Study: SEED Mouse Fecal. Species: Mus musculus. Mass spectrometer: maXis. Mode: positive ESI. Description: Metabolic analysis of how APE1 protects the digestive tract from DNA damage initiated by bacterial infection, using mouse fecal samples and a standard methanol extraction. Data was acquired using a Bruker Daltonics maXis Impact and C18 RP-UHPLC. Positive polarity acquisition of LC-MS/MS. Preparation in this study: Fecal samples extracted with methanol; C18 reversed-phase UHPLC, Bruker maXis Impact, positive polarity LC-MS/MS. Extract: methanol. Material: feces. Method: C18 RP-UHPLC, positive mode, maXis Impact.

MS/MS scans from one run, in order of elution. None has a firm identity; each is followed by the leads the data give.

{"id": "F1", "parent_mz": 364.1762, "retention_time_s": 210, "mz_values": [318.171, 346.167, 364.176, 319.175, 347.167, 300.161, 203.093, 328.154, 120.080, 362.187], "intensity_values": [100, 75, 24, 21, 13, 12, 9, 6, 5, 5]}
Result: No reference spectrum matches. No formula scored well. Mass differences fit H2O to 346.167, CH2O2 to 318.171, CH2O2 + H2O to 300.161. Small ions: 120.080 C8H10N+.

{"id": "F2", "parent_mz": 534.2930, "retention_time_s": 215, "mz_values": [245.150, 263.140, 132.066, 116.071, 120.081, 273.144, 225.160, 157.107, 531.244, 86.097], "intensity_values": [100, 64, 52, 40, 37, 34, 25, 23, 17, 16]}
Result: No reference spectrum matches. No formula scored well. Small ions: 132.066 C5H10NO3+, 120.081 C8H10N+, 116.071 C5H10NO2+, 86.097 C5H12N+.

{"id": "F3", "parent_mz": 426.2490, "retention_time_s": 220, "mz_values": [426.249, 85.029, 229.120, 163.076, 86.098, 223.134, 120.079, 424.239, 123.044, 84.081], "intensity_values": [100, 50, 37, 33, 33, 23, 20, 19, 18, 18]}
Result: Ion formula probably C22H36NO7+.

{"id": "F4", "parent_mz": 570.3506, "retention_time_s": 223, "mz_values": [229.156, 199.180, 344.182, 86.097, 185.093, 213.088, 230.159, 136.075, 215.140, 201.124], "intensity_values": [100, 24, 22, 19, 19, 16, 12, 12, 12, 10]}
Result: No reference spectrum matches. No formula scored well. Small ions: 86.097 C5H12N+.

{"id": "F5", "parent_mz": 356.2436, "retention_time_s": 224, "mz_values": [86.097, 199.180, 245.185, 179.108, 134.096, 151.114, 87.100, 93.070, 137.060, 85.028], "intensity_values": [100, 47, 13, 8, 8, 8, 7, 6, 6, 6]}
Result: Ion formula probably C19H34NO5+.

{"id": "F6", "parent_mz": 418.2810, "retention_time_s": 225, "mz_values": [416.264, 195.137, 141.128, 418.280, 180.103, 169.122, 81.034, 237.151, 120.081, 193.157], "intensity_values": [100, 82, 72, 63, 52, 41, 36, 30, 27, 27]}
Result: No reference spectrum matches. No formula scored well. Small ions: 169.122 C10H17O2+, 141.128 C9H17O+, 120.081 C8H10N+, 81.034 C5H5O+.

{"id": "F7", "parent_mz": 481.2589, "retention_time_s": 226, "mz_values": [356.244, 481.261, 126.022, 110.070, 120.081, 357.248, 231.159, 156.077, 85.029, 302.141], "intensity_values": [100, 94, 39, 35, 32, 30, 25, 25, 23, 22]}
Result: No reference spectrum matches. No formula scored well. Small ions: 120.081 C8H10N+, 110.070 C5H8N3+, 85.029 C4H5O2+.

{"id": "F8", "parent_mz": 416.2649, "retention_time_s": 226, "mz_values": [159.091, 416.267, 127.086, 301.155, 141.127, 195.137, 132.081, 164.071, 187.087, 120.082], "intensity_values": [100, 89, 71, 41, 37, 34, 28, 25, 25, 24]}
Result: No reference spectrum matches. No formula scored well. Small ions: 159.091 C10H11N2+, 141.127 C9H17O+, 132.081 C9H10N+.
